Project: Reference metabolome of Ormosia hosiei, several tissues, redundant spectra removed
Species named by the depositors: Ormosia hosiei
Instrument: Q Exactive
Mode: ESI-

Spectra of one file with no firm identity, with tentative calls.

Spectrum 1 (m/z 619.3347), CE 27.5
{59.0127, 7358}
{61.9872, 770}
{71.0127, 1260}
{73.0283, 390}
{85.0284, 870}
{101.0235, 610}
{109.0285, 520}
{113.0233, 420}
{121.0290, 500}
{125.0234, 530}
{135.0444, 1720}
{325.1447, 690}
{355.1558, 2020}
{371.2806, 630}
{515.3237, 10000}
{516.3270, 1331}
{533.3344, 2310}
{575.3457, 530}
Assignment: Mass differences fit C3H2O3 to 533.3344. Tentative formulas, best first: C31H47N4O9- 0.12. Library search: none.

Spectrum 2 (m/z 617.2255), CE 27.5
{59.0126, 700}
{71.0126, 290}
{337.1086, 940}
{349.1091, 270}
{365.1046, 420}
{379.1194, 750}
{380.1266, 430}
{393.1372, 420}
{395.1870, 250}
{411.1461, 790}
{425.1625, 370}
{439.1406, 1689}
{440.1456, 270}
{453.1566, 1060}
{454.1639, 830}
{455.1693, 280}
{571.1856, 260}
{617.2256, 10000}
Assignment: Mass differences fit C2H6O to 571.1856. Tentative formulas, best first: C32H33N4O9- 0.19. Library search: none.

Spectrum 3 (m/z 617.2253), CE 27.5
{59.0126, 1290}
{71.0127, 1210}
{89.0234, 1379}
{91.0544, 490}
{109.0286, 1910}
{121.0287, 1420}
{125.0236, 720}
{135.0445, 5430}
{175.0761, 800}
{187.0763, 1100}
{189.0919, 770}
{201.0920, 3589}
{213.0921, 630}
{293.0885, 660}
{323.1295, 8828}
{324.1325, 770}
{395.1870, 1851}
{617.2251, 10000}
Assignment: Tentative formulas, best first: C32H33N4O9- 0.09. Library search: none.
